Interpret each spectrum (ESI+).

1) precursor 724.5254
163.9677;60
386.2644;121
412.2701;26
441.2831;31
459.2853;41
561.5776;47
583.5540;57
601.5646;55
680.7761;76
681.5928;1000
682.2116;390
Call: Ion formula C39H76NNaO7P+; adduct and structure open. A better scan would help confirm this. Much of the strong signal is not assigned to this ion. Retention time: 21.9 min.

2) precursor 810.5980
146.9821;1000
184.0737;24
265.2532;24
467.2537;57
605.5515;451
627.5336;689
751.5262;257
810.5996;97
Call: Ion formula probably C44H86NNaO8P+. A better scan would help confirm this. Estimated probability 0.89. Retention time: 22.3 min.
Peak formulas, by exact mass: m/z 810.5996 C44H86NNaO8P+ precursor; m/z 751.5262 C41H77NaO8P+ loss of C3H9N; m/z 605.5515 C39H73O4+; m/z 467.2537 C23H41NaO6P+; m/z 146.9821 C2H5NaO4P+

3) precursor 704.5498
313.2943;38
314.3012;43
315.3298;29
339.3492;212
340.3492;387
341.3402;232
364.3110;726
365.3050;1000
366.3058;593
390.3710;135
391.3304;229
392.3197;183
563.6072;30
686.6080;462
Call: Ion formula probably C39H77NO7P+. What was isolated is the M+2 isotope of that ion. Estimated probability 0.65. Retention time: 21.9 min.

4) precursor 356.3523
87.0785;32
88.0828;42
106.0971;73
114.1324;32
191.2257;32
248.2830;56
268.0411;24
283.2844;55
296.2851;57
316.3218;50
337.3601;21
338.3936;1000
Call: Ion formula probably C22H46NO2+. A better scan would help confirm this. Much of the strong signal is not assigned to this ion. Retention time: 22.4 min.

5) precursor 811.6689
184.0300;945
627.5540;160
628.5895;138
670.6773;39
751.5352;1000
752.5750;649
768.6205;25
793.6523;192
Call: Ion formula probably C47H92N2O6P+. A better scan would help confirm this. Much of the strong signal is not assigned to this ion. Retention time: 22.5 min.

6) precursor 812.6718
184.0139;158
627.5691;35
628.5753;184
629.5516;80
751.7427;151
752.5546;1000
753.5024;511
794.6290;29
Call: Ion formula probably C47H92N2O6P+. What was isolated is the M+1 isotope of that ion. Retention time: 22.4 min.

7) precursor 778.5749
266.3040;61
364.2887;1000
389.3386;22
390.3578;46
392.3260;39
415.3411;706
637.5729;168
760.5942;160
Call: Ion formula probably C45H81NO7P+. Retention time: 21.8 min.
Peak formulas, by exact mass: m/z 390.3578 C22H48NO4+

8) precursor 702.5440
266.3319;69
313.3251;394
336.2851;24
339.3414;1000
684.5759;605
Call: Ion formula probably C39H77NO7P+. A better scan would help confirm this. Much of the strong signal is not assigned to this ion. Retention time: 21.8 min.

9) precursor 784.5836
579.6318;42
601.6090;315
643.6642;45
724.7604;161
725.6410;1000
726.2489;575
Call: Ion formula probably C42H84NNaO8P+. A better scan would help confirm this. Much of the strong signal is not assigned to this ion. Retention time: 22.1 min.

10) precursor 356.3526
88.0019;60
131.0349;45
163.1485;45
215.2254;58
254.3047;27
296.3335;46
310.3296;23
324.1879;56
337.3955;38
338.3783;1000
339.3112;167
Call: Ion formula C22H46NO2+; adduct and structure open. Much of the strong signal is not assigned to this ion. Retention time: 21.8 min.

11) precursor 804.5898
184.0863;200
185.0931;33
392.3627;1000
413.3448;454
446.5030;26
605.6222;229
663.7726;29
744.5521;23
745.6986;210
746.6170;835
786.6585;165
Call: Ion formula C47H83NO7P+; adduct and structure open. A better scan would help confirm this. Retention time: 22.5 min.

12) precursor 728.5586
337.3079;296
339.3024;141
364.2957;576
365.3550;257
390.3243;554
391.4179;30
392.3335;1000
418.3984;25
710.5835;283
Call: Ion formula probably C41H79NO7P+. A better scan would help confirm this. Retention time: 22.2 min.

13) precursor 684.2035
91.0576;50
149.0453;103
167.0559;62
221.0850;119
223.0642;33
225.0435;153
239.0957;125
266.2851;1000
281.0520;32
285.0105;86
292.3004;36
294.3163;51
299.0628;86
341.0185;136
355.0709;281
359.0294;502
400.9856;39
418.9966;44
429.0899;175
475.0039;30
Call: Reads as siloxane background ion. Estimated probability 0.95. Retention time: 21.9 min.

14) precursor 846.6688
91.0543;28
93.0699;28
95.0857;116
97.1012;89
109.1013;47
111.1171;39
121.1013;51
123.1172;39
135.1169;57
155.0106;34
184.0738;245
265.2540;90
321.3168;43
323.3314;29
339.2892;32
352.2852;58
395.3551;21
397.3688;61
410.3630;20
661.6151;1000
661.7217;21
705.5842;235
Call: Low-mass fragments fit 135.1169 C10H15+, 121.1013 C9H13+, 97.1012 C7H13+, 95.0857 C7H11+. Retention time: 22.3 min.

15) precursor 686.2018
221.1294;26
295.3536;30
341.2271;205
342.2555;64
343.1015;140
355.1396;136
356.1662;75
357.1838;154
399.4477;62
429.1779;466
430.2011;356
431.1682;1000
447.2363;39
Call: Reads as siloxane background ion. A better scan would help confirm this. Estimated probability 0.93. Retention time: 21.9 min.

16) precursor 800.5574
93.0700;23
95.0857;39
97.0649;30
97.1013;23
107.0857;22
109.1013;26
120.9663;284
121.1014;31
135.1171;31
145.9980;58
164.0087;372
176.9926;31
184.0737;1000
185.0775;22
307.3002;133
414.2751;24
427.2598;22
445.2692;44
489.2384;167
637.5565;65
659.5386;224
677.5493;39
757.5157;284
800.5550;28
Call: Ion formula probably C45H80NNaO7P+. Estimated probability 0.74. Retention time: 22.1 min.
Peak formulas, by exact mass: m/z 800.5550 C45H80NNaO7P+ precursor; m/z 757.5157 C43H75NaO7P+ loss of C2H5N; m/z 637.5565 C43H73O3+; m/z 489.2384 C25H39NaO6P+; m/z 445.2692 C21H43NaO6P+; m/z 307.3002 C21H39O+; m/z 164.0087 C2H8NNaO4P+; m/z 145.9980 C2H6NNaO3P+

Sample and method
Organism: Homo sapiens
Mass spectrometer: LTQ Orbitrap Velos
Study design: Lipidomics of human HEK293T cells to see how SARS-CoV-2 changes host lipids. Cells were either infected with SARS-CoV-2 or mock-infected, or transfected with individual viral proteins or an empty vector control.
Time: 48 h
Strain: HEK293T
Material: cells
Project: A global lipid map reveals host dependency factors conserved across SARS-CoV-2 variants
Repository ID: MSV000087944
